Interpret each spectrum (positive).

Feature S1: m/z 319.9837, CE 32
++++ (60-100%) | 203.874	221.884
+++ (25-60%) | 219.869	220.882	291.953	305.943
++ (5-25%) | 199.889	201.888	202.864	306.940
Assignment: Likely inorganic or metal-containing ion. It comes off at 1062 s.

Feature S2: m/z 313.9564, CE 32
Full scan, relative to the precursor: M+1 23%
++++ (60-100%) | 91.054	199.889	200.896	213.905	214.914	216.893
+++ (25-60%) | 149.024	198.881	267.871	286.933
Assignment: Likely inorganic or metal-containing ion. It comes off at 1063 s.

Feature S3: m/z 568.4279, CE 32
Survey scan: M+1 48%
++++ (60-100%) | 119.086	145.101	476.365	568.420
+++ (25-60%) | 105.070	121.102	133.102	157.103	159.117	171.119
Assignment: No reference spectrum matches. No confident formula. By mass alone: 159.117 C12H15+, 145.101 C11H13+, 121.102 C9H13+, 119.086 C9H11+, 105.070 C8H9+. It comes off at 1063 s.

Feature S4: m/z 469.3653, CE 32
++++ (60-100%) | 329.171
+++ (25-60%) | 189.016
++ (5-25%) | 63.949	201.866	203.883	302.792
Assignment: Best ion formula, uncertain: C29H50NaO3+. This ion alone may not settle the call. The spectrum may be mixed. It comes off at 1063 s.

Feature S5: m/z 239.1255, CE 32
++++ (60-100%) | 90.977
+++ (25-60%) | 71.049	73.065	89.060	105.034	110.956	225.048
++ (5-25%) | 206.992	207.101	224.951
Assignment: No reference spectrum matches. No confident formula. By mass alone: 89.060 C4H9O2+, 71.049 C4H7O+. Commonly read as 89.060 (polyethylene glycol unit), though other structures fit. The spectrum may be mixed. It comes off at 1064 s.

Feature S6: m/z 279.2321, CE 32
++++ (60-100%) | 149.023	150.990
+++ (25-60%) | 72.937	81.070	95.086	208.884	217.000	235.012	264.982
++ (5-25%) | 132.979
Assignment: Ion formula C18H31O2+; adduct and structure open. A better scan would help confirm this. Some main peaks are unassigned, so the spectrum may be mixed. The spectrum may be mixed. It comes off at 1064 s.

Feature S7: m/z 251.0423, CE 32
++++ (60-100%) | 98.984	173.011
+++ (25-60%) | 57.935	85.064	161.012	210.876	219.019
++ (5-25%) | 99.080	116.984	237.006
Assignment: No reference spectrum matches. No confident formula. By mass alone: 85.064 C5H9O+. The spectrum may be mixed. It comes off at 1064 s.

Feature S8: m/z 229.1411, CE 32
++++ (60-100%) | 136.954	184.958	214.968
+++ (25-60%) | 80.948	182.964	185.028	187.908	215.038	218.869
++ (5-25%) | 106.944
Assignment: Likely inorganic or metal-containing ion. The spectrum may be mixed. It comes off at 1064 s.

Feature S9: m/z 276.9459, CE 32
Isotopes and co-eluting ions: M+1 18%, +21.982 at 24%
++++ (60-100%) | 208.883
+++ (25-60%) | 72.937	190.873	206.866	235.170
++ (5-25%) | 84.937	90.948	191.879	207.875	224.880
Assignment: Likely inorganic or metal-containing ion. It comes off at 1064 s.

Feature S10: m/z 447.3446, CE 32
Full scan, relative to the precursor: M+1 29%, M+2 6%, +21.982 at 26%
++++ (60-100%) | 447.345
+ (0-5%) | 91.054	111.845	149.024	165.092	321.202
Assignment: Fragments: 165.092 C10H13O2+, 91.054 C7H7+. Best ion formula, uncertain: C26H48NaO4+. It comes off at 1065 s.

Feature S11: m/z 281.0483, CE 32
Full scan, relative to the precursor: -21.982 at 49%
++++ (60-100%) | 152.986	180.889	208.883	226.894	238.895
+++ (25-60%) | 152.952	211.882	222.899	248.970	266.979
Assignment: Likely inorganic or metal-containing ion. It comes off at 1065 s.

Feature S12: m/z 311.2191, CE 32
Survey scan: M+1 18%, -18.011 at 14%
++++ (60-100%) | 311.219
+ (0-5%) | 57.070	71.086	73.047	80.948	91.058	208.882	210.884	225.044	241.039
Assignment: Probably not a sample metabolite as such: magnesium adduct ion, MgC18H32ONa+. It comes off at 1065 s.

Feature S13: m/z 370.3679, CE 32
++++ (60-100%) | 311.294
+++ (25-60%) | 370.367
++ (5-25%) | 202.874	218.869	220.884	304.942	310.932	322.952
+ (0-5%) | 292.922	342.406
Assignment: Tentatively Choline stearate, CCCCCCCCCCCCCCCCCC(=O)OCC[N+](C)(C)C or a related isomer (C23H48NO2, [M]+). The spectrum may be mixed. It comes off at 1066 s.
Chance of each structure for C23H48NO2 [M]+: Choline stearate, CCCCCCCCCCCCCCCCCC(=O)OCC[N+](C)(C)C, p=0.66; none of these, p=0.34

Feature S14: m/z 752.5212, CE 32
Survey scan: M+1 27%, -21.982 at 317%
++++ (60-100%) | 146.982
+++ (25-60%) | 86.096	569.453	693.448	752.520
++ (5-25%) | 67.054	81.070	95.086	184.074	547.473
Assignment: Fragments: 146.982 C2H5NaO4P+, 86.096 C5H12N+. Ion C40H76NNaO8P+, likely [M+Na]+ of C40H76NO8P; structure open. It comes off at 1066 s.

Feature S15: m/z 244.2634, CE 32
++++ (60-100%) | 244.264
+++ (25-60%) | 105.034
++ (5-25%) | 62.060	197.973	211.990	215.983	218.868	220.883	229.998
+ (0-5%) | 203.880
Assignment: Ion C15H34NO+, likely [M+H]+ of C15H33NO; structure open. The spectrum may be mixed. It comes off at 1067 s.

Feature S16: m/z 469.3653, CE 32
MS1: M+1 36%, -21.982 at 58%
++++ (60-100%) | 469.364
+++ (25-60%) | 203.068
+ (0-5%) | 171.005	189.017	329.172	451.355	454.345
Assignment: Ion C29H50NaO3+, likely [M+Na]+ of C29H50O3; structure open. This ion alone may not settle the call. It comes off at 1067 s.

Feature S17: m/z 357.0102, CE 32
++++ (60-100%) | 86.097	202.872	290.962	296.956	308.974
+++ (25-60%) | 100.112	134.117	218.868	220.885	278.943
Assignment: Likely inorganic or metal-containing ion. The spectrum may be mixed. It comes off at 1067 s.

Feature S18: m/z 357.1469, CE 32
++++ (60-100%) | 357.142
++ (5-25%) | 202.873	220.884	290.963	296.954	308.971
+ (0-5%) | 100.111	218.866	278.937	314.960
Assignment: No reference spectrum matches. No confident formula. The spectrum may be mixed. It comes off at 1067 s.

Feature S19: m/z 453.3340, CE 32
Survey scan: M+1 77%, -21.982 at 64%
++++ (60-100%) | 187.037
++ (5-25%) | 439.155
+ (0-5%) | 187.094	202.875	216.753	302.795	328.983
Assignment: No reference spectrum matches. No confident formula. It comes off at 1068 s.

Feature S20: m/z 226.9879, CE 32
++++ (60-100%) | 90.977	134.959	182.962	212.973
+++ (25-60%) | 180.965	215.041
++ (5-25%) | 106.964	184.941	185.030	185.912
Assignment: Likely inorganic or metal-containing ion. The spectrum may be mixed. It comes off at 1068 s.

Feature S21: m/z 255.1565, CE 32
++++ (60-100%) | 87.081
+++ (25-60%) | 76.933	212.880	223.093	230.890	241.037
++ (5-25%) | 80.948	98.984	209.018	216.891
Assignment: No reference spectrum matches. No confident formula. By mass alone: 87.081 C5H11O+. The spectrum may be mixed. It comes off at 1069 s.

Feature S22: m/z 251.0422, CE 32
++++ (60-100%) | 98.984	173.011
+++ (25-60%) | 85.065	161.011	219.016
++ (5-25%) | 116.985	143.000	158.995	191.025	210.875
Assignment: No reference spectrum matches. No confident formula. Precursor loses CH4O to 219.016. By mass alone: 85.065 C5H9O+. The spectrum may be mixed. It comes off at 1069 s.

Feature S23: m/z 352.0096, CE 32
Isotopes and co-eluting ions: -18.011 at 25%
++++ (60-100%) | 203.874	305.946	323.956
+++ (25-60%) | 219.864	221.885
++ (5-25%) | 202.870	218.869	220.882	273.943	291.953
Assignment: Likely inorganic or metal-containing ion. It comes off at 1069 s.

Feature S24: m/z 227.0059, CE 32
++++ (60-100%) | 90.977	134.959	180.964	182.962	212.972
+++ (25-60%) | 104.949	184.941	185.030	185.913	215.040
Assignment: Likely inorganic or metal-containing ion. The spectrum may be mixed. It comes off at 1070 s.

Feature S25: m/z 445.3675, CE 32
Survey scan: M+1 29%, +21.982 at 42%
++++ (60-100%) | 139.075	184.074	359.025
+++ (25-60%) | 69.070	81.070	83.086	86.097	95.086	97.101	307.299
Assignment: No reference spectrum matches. No confident formula. By mass alone: 97.101 C7H13+, 95.086 C7H11+, 86.097 C5H12N+, 83.086 C6H11+, 81.070 C6H9+, 69.070 C5H9+. It comes off at 1070 s.

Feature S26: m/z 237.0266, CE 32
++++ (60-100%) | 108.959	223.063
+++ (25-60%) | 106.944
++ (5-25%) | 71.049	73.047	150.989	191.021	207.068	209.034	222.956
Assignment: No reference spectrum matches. No confident formula. By mass alone: 71.049 C4H7O+. The spectrum may be mixed. It comes off at 1070 s.

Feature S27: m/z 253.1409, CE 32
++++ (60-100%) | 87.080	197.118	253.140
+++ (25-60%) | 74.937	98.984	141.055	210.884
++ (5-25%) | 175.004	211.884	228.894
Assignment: Best ion formula, uncertain: C12H22NaO4+. This spectrum alone may not be enough to confirm it. The spectrum may be mixed. It comes off at 1070 s.

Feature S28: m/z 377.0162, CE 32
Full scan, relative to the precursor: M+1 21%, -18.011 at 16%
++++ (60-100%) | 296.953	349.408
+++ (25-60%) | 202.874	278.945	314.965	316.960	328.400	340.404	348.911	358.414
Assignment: Likely inorganic or metal-containing ion. A better scan would help confirm this. It comes off at 1070 s.

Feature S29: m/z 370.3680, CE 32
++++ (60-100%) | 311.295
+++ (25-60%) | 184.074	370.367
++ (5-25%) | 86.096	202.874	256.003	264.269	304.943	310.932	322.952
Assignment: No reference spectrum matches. No confident formula. Precursor loses C3H9N to 311.295. By mass alone: 86.096 C5H12N+. The spectrum may be mixed. It comes off at 1070 s.

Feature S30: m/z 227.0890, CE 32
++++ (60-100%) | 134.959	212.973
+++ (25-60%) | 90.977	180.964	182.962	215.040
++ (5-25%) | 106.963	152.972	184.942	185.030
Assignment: Likely inorganic or metal-containing ion. The spectrum may be mixed. It comes off at 1071 s.

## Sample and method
Source: Homo sapiens
Instrument: Thermo Q Exactive HF-X Orbitrap
Run type: standard
Material: NIST SRM 1950 blood plasma
Sample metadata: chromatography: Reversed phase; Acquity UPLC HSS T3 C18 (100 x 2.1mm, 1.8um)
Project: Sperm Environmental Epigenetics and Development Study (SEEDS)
